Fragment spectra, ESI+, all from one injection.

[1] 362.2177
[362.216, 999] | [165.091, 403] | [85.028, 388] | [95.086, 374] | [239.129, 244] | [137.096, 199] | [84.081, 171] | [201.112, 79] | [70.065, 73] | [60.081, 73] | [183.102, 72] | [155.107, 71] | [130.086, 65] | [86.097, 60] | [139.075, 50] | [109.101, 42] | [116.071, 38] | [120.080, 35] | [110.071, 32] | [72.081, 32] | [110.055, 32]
Likely the lipid CAR 10:1;O3 (C17H31NO7, [M+H]+). (p = 0.87). RT = 2.3 min.
Peak formulas, by exact mass: 60.081 C3H10N+; 70.065 C4H8N+; 72.081 C4H10N+; 84.081 C5H10N+; 85.028 C4H5O2+; 86.097 C5H12N+; 95.086 C7H11+; 109.101 C8H13+; 116.071 C5H10NO2+; 120.080 C8H10N+; 130.086 C6H12NO2+; 137.096 C9H13O+; 139.075 C8H11O2+; 155.107 C9H15O2+; 165.091 C10H13O2+; 183.102 C10H15O3+; 201.112 C10H17O4+; 362.216 C17H32NO7+ precursor

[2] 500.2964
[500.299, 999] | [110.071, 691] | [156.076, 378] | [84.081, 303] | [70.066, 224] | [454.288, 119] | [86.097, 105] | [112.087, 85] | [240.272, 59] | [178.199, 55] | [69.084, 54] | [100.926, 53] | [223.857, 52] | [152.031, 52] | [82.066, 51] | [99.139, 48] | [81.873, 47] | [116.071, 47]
Ion formula probably C24H42N3O8+. This ion alone may not settle the call. (p = 0.52). RT = 3.2 min.
Peak formulas, by exact mass: 70.066 C4H8N+; 82.066 C5H8N+; 84.081 C5H10N+; 86.097 C5H12N+; 110.071 C5H8N3+; 112.087 C5H10N3+; 116.071 C5H10NO2+; 156.076 C6H10N3O2+; 500.299 C24H42N3O8+ precursor

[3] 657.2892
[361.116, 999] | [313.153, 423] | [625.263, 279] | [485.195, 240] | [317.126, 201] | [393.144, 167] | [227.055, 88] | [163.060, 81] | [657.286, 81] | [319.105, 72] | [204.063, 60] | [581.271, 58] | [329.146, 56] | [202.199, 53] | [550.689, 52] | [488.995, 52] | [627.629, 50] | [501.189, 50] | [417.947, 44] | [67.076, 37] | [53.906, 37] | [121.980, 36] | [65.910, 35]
Ion C34H42N4NaO8+, likely [M+Na]+ of C34H42N4O8; structure open. (p = 0.78). RT = 4.0 min.
Possible structures for C34H42N4O8 [M+Na]+ (probability): CCC1=C(C)C(Cc2[nH]c(C3c4[nH]c(CC5NC(=O)C(C)=C5CCO)c(C)c4C(=O)C3C(=O)OC)c(CCC(=O)O)c2C)NC1=O (in silico), p=16%; not listed, p=84%
Peak formulas, by exact mass: 204.063 C9H11NNaO3+; 313.153 C16H22N2NaO3+; 317.126 C18H18N2NaO2+; 625.263 C33H38N4NaO7+ loss of CH4O; 657.286 C34H42N4NaO8+ precursor

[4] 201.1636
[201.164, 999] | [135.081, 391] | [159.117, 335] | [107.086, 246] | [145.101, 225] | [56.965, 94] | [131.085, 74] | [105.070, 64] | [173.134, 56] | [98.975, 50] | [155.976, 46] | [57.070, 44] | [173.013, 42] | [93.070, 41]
The ion is C15H21+. (p = 0.99). RT = 5.6 min.
Peak formulas, by exact mass: 57.070 C4H9+; 93.070 C7H9+; 105.070 C8H9+ loss of C7H12; 107.086 C8H11+ loss of C7H10; 131.085 C10H11+ loss of C5H10; 145.101 C11H13+ loss of C4H8; 159.117 C12H15+ loss of C3H6; 201.164 C15H21+ precursor

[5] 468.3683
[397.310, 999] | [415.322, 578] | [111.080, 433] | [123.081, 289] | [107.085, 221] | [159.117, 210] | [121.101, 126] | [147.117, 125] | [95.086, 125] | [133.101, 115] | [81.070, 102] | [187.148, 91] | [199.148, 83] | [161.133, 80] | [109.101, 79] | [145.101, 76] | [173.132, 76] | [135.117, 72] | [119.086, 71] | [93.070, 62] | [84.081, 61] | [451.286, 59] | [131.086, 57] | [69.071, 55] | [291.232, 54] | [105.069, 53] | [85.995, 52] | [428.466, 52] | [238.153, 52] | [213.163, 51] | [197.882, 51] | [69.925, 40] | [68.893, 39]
The ion is C27H50NO5+. Class: Steroids and steroid derivatives. This scan alone may not settle the call. (p = 0.91). RT = 5.8 min.
Peak formulas, by exact mass: 69.071 C5H9+; 81.070 C6H9+; 93.070 C7H9+; 95.086 C7H11+; 105.069 C8H9+; 107.085 C8H11+; 109.101 C8H13+; 111.080 C7H11O+; 119.086 C9H11+; 121.101 C9H13+; 123.081 C8H11O+; 131.086 C10H11+; 133.101 C10H13+; 135.117 C10H15+; 145.101 C11H13+; 147.117 C11H15+; 159.117 C12H15+; 161.133 C12H17+; 173.132 C13H17+; 187.148 C14H19+; 199.148 C15H19+; 213.163 C16H21+; 291.232 C19H31O2+; 397.310 C27H41O2+ loss of H9NO3; 415.322 C27H43O3+ loss of 2 H2O + NH3

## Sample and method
Species: Mus musculus
Instrument: Q Exactive
Method: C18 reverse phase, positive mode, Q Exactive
Latitude and longitude as deposited: 42.06 N, 87.67 W
Extract: methanol-water (1:1)
Strain: C57BL/6N
Treatment: BBS (control)
Sleep: ad libitum
Time: pre sleep deprivation
Material: stool
Title: ONR Primary - Stool
MassIVE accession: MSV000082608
